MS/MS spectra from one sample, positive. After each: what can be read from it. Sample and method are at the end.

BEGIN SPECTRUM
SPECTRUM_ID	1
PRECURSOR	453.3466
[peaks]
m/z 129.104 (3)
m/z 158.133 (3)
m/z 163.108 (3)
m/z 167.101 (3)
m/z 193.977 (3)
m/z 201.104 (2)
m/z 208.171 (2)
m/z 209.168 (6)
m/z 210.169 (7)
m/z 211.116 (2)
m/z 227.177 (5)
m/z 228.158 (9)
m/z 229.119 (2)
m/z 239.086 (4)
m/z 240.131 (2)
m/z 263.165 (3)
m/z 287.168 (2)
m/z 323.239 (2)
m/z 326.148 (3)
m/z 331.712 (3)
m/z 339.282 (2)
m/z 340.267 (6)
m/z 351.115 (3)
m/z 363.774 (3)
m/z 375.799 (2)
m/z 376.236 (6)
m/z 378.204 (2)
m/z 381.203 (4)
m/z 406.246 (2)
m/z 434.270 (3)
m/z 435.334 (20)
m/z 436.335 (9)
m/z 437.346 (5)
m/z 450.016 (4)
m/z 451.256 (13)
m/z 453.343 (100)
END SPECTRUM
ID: Ion formula C24H45N4O4+; adduct and structure open. This scan alone may not settle the call. Retention time: 2.8 min.

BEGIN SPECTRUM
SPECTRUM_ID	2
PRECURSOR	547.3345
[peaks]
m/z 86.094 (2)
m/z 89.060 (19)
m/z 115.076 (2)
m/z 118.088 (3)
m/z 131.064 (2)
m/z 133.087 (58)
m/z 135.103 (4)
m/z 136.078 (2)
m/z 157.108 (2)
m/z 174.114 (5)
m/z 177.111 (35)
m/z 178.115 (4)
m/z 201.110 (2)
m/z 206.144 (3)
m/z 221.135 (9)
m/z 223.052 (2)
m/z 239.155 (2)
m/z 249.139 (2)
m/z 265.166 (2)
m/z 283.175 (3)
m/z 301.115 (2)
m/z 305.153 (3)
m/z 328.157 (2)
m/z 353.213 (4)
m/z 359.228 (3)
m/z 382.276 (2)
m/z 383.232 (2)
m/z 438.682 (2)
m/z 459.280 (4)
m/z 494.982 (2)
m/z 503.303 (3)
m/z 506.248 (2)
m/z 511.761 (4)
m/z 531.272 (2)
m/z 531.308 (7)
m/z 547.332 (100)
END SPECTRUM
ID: Likely dodecaethylene glycol, OCCOCCOCCOCCOCCOCCOCCOCCOCCOCCOCCOCCO (C24H50O13, [M+H]+). Likely class: Organooxygen compounds. Retention time: 2.9 min.
Candidates for C24H50O13 [M+H]+, with the chance of each: dodecaethylene glycol, OCCOCCOCCOCCOCCOCCOCCOCCOCCOCCOCCOCCO 83%; something else 17%
Peaks: 89.060: C4H9O2+ (*CCOCCO); 133.087: C6H13O3+ (*CCOCCOCCO); 135.103: C6H15O3+ (*CCOCCOCCO); 177.111: C8H17O4+ (*CCOCCOCCOCCO); 221.135: C17H17+; 283.175: C12H27O7+ (*OCCOCCOCCOCCOCCOCCO); 353.213: C16H33O8+ (*CCOCCOCCOCCOCCOCCOCCOCCO); 459.280: C20H43O11+ (*OCCOCCOCCOCCOCCOCCOCCOCCOCCOCCO); 503.303: C22H47O12+; 547.332: precursor

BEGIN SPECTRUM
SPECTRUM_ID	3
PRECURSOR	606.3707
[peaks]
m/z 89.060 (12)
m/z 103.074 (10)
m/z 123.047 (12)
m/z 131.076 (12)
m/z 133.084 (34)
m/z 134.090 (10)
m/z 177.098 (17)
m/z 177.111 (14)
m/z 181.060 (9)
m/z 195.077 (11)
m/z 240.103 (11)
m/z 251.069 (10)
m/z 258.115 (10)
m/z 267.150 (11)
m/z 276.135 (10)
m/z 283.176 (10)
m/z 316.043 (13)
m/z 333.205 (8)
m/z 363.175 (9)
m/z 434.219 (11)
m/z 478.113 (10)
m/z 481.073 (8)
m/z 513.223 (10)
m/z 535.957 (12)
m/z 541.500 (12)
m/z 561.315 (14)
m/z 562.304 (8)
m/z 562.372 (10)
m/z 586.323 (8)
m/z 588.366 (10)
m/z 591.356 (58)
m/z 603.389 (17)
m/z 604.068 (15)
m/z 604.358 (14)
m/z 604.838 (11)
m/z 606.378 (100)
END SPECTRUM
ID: Mass differences fit C2H7N to 561.315. Fragments with one fitting formula: 89.060 C4H9O2+. No formula scored well. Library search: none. Retention time: 2.9 min.

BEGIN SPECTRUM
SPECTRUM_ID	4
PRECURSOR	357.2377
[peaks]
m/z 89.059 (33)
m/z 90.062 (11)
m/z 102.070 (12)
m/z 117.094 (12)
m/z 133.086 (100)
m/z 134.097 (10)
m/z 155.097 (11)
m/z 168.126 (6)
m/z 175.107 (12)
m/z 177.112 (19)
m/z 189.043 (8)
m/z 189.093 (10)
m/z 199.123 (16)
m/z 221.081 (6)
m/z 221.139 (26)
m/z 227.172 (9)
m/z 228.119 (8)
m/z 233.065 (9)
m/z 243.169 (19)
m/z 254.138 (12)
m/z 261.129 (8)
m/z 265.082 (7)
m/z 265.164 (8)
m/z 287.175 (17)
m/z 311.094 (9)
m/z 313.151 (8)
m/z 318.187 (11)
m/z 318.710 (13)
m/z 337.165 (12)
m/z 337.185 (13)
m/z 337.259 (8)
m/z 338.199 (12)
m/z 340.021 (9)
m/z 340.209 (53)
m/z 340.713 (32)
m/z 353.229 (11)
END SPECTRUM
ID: Tentative composition C18H33N2O5+. Retention time: 3.1 min.
Peaks: 134.097: C9H12N+; 175.107: C7H15N2O3+; 189.093: C12H13O2+; 243.169: C12H23N2O3+; 254.138: C13H20NO4+; 287.175: C17H23N2O2+; 340.209: C18H30NO5+

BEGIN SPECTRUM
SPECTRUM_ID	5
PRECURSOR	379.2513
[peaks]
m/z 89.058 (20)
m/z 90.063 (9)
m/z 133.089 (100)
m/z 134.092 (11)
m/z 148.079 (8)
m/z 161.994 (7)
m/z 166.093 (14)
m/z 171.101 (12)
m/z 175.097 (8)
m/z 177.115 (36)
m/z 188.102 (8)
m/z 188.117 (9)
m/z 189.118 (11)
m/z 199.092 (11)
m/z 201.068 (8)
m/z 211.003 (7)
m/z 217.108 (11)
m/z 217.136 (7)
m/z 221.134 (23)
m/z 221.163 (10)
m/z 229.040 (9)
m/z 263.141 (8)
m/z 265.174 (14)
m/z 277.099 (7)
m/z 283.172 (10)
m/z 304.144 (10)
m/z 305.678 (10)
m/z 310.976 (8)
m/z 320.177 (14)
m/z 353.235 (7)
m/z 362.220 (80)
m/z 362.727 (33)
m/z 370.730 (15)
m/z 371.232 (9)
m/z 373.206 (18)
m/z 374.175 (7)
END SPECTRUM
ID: Mass differences fit C3H9N to 320.177. Fragments with one fitting formula: 89.058 C4H9O2+. No formula scored well. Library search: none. Retention time: 3.2 min.

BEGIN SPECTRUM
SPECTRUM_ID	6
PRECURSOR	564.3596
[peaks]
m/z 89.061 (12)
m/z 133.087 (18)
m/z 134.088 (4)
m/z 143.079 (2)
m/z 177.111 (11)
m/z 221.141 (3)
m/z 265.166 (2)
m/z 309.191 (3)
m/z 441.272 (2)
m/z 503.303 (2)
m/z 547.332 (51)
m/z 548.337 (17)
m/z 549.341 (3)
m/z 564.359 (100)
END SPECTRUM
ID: Likely dodecaethylene glycol, OCCOCCOCCOCCOCCOCCOCCOCCOCCOCCOCCOCCO (C24H50O13, [M+NH4]+). Retention time: 2.9 min.
Candidates for C24H50O13 [M+NH4]+, with the chance of each: dodecaethylene glycol, OCCOCCOCCOCCOCCOCCOCCOCCOCCOCCOCCOCCO 81%; something else 19%
Peaks: 89.061: C4H9O2+ (*CCOCCO); 133.087: C6H13O3+ (*CCOCCOCCO); 177.111: C8H17O4+ (*CCOCCOCCOCCO); 309.191: C14H29O7+ (*CCOCCOCCOCCOCCOCCOCCO); 503.303: C22H47O12+ (*OCCOCCOCCOCCOCCOCCOCCOCCOCCOCCOCCO); 547.332: C24H51O13+; 564.359: precursor

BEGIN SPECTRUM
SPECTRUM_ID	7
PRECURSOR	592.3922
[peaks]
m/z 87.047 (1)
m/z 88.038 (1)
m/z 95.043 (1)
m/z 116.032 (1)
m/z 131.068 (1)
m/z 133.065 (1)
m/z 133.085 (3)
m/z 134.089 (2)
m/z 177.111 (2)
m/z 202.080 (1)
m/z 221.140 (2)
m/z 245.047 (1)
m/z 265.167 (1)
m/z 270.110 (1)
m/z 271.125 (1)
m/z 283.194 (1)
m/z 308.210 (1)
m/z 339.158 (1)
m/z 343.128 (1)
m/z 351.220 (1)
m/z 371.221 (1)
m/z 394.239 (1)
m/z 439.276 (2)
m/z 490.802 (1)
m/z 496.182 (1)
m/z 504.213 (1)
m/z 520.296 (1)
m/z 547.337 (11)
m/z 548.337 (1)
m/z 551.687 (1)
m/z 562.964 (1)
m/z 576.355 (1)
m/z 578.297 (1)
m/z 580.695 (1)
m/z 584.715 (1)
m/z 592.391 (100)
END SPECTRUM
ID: Likely formula C26H54O13 ([M+NH4]+, ion C26H58NO13+). This scan alone may not settle the call. Retention time: 2.9 min.
Candidates for C26H54O13 [M+NH4]+, with the chance of each: CCOCCOCCOCCOCCOCCOCCOCCOCCOCCOCCOCCOCCO 32%; OCCOCCOCCOCCOCCOCCCCOCCOCCOCCOCCOCCOCCO 16%; something else 52%
Peaks: 133.065: C9H9O+; 133.085: C6H13O3+; 177.111: C8H17O4+; 221.140: C10H21O5+; 270.110: C16H16NO3+; 520.296: C21H46NO13+; 547.337: C24H51O13+; 576.355: C25H54NO13+; 592.391: precursor

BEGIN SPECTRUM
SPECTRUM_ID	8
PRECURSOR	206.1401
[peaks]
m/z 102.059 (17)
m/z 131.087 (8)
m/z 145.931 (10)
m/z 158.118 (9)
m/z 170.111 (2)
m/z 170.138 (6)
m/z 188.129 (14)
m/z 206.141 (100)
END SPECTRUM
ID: Tentative composition C9H20NO4+. Retention time: 2.8 min.

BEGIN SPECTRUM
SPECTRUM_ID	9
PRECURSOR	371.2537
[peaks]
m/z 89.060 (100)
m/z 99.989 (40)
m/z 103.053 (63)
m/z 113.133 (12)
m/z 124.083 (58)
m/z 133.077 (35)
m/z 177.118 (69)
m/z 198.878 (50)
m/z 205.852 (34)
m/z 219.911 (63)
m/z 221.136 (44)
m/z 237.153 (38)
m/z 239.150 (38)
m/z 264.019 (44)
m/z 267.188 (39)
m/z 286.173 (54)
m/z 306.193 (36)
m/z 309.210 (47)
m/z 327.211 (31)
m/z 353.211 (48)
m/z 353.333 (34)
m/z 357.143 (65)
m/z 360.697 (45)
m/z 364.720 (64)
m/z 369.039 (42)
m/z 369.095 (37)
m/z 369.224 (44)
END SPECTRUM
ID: Fragments with one fitting formula: 113.133 C8H17+, 89.060 C4H9O2+. No formula scored well. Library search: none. Retention time: 3.1 min.

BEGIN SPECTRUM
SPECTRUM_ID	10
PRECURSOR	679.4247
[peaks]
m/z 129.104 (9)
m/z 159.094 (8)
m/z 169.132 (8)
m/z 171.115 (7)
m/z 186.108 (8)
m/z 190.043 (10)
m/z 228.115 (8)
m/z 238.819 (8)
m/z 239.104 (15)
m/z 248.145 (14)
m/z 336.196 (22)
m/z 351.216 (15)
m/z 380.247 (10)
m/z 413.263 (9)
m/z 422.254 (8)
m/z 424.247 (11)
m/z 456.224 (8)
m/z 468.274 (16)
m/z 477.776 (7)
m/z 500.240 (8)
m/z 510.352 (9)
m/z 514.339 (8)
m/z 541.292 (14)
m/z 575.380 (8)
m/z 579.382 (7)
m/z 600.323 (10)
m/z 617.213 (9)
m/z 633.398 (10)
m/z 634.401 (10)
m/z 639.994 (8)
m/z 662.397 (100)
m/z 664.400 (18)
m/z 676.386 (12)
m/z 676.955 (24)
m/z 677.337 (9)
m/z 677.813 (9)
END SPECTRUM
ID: Mass differences fit NH3 to 662.397. Fragments with one fitting formula: 129.104 C6H13N2O+. Ranked ion formulas (unconfirmed): C35H59N4O9+, score 0.32; C42H55N4O4+, score 0.11; C40H59N2O7+, score 0.10. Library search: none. Retention time: 3.0 min.

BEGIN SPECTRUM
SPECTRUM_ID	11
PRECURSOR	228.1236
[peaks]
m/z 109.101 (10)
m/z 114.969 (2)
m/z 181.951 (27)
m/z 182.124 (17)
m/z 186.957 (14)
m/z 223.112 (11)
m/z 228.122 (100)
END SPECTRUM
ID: Tentative composition C11H18NO4+. This scan alone may not settle the call. Retention time: 3.2 min.

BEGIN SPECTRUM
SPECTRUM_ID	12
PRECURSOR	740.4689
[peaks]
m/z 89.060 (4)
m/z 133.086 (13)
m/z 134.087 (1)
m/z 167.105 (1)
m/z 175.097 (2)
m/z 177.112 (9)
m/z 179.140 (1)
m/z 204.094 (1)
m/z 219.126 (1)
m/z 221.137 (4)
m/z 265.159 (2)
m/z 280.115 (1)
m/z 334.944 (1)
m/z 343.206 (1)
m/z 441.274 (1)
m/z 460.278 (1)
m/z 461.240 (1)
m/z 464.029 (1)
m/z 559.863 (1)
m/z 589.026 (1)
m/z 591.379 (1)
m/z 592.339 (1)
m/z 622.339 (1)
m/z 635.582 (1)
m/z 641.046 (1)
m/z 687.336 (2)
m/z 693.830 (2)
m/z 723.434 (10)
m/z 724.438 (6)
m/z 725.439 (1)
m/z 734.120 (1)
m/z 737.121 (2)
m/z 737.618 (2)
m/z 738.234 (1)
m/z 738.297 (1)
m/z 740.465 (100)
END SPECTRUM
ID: Tentative composition C32H70NO17+. Retention time: 3.1 min.
Peaks: 89.060: C4H9O2+; 133.086: C6H13O3+; 167.105: C10H15O2+; 175.097: C8H15O4+; 177.112: C8H17O4+; 221.137: C10H21O5+; 265.159: C19H21O+; 343.206: C25H27O+; 460.278: C19H42NO11+; 591.379: C30H55O11+; 723.434: C32H67O17+; 724.438: C31H66NO17+; 740.465: precursor

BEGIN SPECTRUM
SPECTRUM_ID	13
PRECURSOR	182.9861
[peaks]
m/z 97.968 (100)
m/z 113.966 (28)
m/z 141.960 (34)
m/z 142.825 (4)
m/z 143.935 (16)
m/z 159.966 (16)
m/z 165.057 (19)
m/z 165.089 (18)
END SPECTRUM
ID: Reads as inorganic or metal-containing ion. Retention time: 3.1 min.

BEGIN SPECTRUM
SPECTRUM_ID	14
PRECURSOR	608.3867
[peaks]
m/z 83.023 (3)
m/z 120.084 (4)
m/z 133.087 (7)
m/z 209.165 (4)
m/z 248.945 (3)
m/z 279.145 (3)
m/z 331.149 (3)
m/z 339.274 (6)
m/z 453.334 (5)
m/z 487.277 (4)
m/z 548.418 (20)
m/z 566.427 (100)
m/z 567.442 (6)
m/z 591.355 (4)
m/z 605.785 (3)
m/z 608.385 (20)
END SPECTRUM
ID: Tentative composition C26H58NO14+. This scan alone may not settle the call. Some main peaks are unassigned, so the spectrum may be mixed. Retention time: 3.0 min.

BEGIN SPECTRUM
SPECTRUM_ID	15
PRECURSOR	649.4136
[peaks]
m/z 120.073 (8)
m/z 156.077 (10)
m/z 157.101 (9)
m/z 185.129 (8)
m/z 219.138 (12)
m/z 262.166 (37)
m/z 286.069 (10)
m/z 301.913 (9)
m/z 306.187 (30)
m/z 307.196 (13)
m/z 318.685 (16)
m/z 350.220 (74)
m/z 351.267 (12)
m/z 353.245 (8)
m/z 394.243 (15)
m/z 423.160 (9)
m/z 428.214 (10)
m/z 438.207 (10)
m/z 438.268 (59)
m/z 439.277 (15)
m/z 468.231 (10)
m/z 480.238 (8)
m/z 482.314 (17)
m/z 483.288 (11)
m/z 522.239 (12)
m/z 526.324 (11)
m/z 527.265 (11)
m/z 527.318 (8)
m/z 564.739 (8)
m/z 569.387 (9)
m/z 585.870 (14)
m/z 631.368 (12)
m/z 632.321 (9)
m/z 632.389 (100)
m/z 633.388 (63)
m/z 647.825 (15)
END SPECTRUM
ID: Tentative composition C28H61N2O14+. Another ion of the same compound would help confirm this. Retention time: 3.0 min.
Peaks: 157.101: C12H13+; 185.129: C9H17N2O2+; 219.138: C14H19O2+; 262.166: C12H24NO5+; 286.069: C15H12NO5+; 306.187: C21H24NO+; 632.389: C28H58NO14+

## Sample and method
Species: Homo sapiens
Acquired on: maXis
Preparation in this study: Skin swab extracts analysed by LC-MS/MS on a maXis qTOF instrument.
Material: skin swab extract
Data set: skin swabs
Tags: skin swabs, lesions
